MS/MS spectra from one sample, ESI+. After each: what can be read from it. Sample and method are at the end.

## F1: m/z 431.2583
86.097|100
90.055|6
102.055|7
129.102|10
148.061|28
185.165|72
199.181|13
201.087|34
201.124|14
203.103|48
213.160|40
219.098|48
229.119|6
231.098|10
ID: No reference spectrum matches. Ranked ion formulas (unconfirmed): C21H39N2O5S+ (97% of fragment height). The first would be C21H38N2O5S as [M+H]+. Under C21H39N2O5S+: assigned ions: 231.098 C9H15N2O5+, 229.119 C10H17N2O4+, 219.098 C8H15N2O5+, 213.160 C11H21N2O2+, 203.103 C8H15N2O4+, 201.124 C9H17N2O3+, 201.087 C8H13N2O4+, 199.181 C11H23N2O+, 185.165 C10H21N2O+, 148.061 C5H10NO4+, 129.102 C6H13N2O+, 102.055 C4H8NO2+, 90.055 C3H8NO2+, 86.097 C5H12N+. tR 1.4 min.

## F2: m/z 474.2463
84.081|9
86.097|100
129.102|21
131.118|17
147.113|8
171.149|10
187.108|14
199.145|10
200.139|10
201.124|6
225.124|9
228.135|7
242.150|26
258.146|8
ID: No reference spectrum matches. No confident formula. Small ions: 147.113 C6H15N2O2+, 131.118 C6H15N2O+, 129.102 C6H13N2O+, 86.097 C5H12N+, 84.081 C5H10N+. Commonly read as 86.097 (leucine or isoleucine immonium), though other structures fit. tR 1.7 min.

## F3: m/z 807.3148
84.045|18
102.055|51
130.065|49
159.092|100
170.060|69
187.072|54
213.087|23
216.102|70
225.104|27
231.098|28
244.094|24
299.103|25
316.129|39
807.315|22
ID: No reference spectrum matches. No confident formula. Small ions: 159.092 C10H11N2+, 130.065 C9H8N+, 102.055 C4H8NO2+, 84.045 C4H6NO+. Commonly read as 159.092 (tryptophan immonium), 130.065 (indole methylene), 84.045 (glutamate or glutamine fragment), though other structures fit. tR 1.8 min.

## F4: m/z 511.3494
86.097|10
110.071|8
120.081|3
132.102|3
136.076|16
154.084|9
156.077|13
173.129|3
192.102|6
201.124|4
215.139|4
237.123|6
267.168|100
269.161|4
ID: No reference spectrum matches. Ranked ion formulas (unconfirmed): C26H47N4O6+ (94% of fragment height). Small ions: 156.077 C6H10N3O2+, 136.076 C8H10NO+, 110.071 C5H8N3+, 86.097 C5H12N+. Commonly read as 136.076 (tyrosine immonium), though other structures fit. tR 2.0 min.

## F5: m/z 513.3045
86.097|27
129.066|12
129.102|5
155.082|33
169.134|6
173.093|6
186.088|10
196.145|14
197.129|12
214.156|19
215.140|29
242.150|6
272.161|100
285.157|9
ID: Ion C23H41N6O7+, likely [M+H]+ of C23H40N6O7; structure open. Estimated probability 0.76. tR 2.3 min.
Peaks: 86.097: C5H12N+ | 129.066: C5H9N2O2+ | 129.102: C6H13N2O+ | 155.082: C7H11N2O2+ | 169.134: C9H17N2O+ | 173.093: C7H13N2O3+ | 186.088: C7H12N3O3+ | 196.145: C10H18N3O+ | 197.129: C10H17N2O2+ | 214.156: C10H20N3O2+ | 215.140: C10H19N2O3+ | 242.150: C11H20N3O3+ | 272.161: C12H22N3O4+ | 285.157: C12H21N4O4+

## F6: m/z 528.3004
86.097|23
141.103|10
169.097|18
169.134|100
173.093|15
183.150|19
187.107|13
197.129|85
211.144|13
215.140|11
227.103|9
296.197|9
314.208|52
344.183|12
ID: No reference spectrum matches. No confident formula. Small ions: 169.134 C9H17N2O+, 169.097 C8H13N2O2+, 141.103 C7H13N2O+, 86.097 C5H12N+. Commonly read as 86.097 (leucine or isoleucine immonium), though other structures fit. tR 2.3 min.

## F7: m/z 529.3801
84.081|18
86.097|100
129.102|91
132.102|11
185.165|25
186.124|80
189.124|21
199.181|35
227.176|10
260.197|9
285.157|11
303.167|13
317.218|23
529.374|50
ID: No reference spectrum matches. No confident formula. Small ions: 132.102 C6H14NO2+, 129.102 C6H13N2O+, 86.097 C5H12N+, 84.081 C5H10N+. Commonly read as 86.097 (leucine or isoleucine immonium), 84.081 (lysine or pipecolate immonium), though other structures fit. tR 2.5 min.

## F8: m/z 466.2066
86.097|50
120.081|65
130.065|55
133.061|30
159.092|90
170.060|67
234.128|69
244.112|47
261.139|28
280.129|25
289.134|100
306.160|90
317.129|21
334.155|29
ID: Likely NC(=O)CC(NC(=O)C(Cc1ccccc1)NC(=O)C(N)Cc1c[nH]c2ccccc12)C(=O)O or a close isomer (C24H27N5O5, [M+H]+). Estimated probability 0.75. tR 2.5 min.
Peaks: 86.097: C5H12N+ | 120.081: C8H10N+ | 130.065: C9H8N+ | 133.061: C4H9N2O3+ | 159.092: C10H11N2+ | 170.060: C11H8NO+ | 234.128: C17H16N+ | 244.112: C18H14N+ | 261.139: C18H17N2+ | 280.129: C13H18N3O4+ loss of C11H10N2O | 289.134: C19H17N2O+ loss of C5H11N3O4 | 306.160: C19H20N3O+ loss of C5H8N2O4 | 317.129: C20H17N2O2+ loss of C4H11N3O3 | 334.155: C20H20N3O2+ loss of C4H8N2O3
Ranked candidates for C24H27N5O5 [M+H]+: NC(=O)CC(NC(=O)C(Cc1ccccc1)NC(=O)C(N)Cc1c[nH]c2ccccc12)C(=O)O, p=75% | something else, p=25%

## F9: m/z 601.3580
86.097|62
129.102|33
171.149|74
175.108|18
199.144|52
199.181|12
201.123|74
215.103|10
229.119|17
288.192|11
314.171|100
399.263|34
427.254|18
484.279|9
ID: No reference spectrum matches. Ranked ion formulas (unconfirmed): C27H49N6O9+ (94% of fragment height). Small ions: 129.102 C6H13N2O+, 86.097 C5H12N+. Commonly read as 86.097 (leucine or isoleucine immonium), though other structures fit. tR 2.5 min.

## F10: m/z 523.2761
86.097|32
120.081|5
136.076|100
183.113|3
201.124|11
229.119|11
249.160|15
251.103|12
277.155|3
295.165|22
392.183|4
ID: Ion C25H39N4O8+, likely [M+H]+ of C25H38N4O8; structure open. Estimated probability 0.90. tR 2.6 min.
Peaks: 86.097: C5H12N+ | 120.081: C8H10N+ | 136.076: C8H10NO+ | 201.124: C9H17N2O3+ | 229.119: C10H17N2O4+ | 249.160: C14H21N2O2+ | 251.103: C12H15N2O4+ | 295.165: C15H23N2O4+ | 392.183: C19H26N3O6+ loss of C6H13NO2

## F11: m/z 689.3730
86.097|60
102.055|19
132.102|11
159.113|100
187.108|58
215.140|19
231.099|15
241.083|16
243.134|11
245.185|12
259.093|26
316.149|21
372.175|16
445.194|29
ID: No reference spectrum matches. No confident formula. Small ions: 159.113 C7H15N2O2+, 132.102 C6H14NO2+, 102.055 C4H8NO2+, 86.097 C5H12N+. Commonly read as 86.097 (leucine or isoleucine immonium), though other structures fit. tR 2.8 min.

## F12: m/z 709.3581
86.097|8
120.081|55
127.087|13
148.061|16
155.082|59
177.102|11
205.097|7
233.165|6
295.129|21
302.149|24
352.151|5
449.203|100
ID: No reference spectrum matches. No confident formula. Small ions: 155.082 C7H11N2O2+, 127.087 C6H11N2O+, 120.081 C8H10N+, 86.097 C5H12N+. Commonly read as 120.081 (phenylalanine immonium), though other structures fit. tR 2.9 min.

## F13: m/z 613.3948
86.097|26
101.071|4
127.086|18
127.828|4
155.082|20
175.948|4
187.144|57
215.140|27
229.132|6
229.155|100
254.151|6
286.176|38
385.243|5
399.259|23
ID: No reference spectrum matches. Ranked ion formulas (unconfirmed): C32H54N4NaO6+ (94% of fragment height). Small ions: 155.082 C7H11N2O2+, 86.097 C5H12N+. Commonly read as 86.097 (leucine or isoleucine immonium), though other structures fit. tR 2.9 min.

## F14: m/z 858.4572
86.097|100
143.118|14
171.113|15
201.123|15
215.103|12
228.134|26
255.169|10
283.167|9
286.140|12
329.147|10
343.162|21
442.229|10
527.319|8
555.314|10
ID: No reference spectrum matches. No confident formula. Small ions: 143.118 C7H15N2O+, 86.097 C5H12N+. Commonly read as 86.097 (leucine or isoleucine immonium), though other structures fit. tR 3.0 min.

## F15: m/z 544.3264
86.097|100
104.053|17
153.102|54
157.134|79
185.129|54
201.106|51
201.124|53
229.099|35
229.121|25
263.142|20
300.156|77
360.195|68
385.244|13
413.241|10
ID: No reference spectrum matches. No confident formula. Small ions: 157.134 C8H17N2O+, 153.102 C8H13N2O+, 86.097 C5H12N+. Commonly read as 86.097 (leucine or isoleucine immonium), though other structures fit. tR 3.0 min.

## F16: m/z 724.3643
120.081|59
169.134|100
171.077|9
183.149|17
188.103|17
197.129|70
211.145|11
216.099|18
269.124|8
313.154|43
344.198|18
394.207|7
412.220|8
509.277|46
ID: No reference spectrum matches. No confident formula. Small ions: 171.077 C7H11N2O3+, 169.134 C9H17N2O+, 120.081 C8H10N+. Commonly read as 120.081 (phenylalanine immonium), though other structures fit. tR 3.1 min.

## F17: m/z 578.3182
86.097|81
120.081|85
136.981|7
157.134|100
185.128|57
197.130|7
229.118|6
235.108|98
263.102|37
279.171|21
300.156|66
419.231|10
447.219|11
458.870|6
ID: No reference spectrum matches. No confident formula. Small ions: 157.134 C8H17N2O+, 120.081 C8H10N+, 86.097 C5H12N+. Commonly read as 120.081 (phenylalanine immonium), 86.097 (leucine or isoleucine immonium), though other structures fit. tR 3.2 min.

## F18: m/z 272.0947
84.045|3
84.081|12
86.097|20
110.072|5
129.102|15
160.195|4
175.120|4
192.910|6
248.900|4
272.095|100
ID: [M+Na]+ of C11H15N5S; best candidate, uncertain: N-(3-methylbut-2-enyl)-2-methylsulfanyl-7H-purin-6-amine, CSc1nc(NCC=C(C)C)c2[nH]cnc2n1. Another ion of the same compound would help confirm this. Estimated probability 0.56. tR 3.7 min.
Peaks: 84.081: C5H10N+ loss of C6H5N4NaS | 86.097: C5H12N+ loss of C6H3N4NaS | 110.072: C5H8N3+ loss of C6H7N2NaS | 272.095: precursor

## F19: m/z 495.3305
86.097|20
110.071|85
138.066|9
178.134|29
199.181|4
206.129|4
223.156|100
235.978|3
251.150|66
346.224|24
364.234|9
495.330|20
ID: Ion C24H43N6O5+, likely [M+H]+ of C24H42N6O5; structure open. Estimated probability 0.83. tR 3.8 min.
Peaks: 86.097: C5H12N+ | 110.071: C5H8N3+ | 138.066: C6H8N3O+ | 178.134: C10H16N3+ | 223.156: C11H19N4O+ | 251.150: C12H19N4O2+ | 346.224: C18H28N5O2+ loss of C6H15NO3 | 364.234: C18H30N5O3+ loss of C6H13NO2 | 495.330: precursor

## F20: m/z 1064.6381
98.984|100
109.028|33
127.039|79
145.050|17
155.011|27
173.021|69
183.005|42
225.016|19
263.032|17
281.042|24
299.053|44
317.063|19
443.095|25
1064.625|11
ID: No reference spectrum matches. No confident formula. Small ions: 127.039 C6H7O3+, 109.028 C6H5O2+. tR 5.5 min.

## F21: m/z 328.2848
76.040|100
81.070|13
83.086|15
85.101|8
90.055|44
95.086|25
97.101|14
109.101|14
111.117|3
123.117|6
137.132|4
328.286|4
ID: Ion C19H38NO3+, likely [M+H]+ of C19H37NO3; structure open. Estimated probability 0.96. tR 5.6 min.
Peaks: 76.040: C2H6NO2+ | 81.070: C6H9+ | 83.086: C6H11+ | 85.101: C6H13+ | 90.055: C3H8NO2+ | 95.086: C7H11+ | 97.101: C7H13+ | 109.101: C8H13+ | 123.117: C9H15+ | 328.286: precursor
Ranked candidates for C19H37NO3 [M+H]+: Ala-C16:0, CCCCCCCCCCCCCCCC(=O)NC(C)C(=O)O, p=30% | something else, p=70%

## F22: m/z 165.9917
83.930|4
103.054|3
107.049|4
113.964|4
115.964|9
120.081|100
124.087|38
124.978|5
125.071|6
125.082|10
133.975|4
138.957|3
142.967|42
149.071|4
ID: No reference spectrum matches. No confident formula. tR 7.8 min.

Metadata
Organism or sample type: Bacillus subtilis
MS platform: Q Exactive
Data set: Bacillus-Fungus interaction IV
Repository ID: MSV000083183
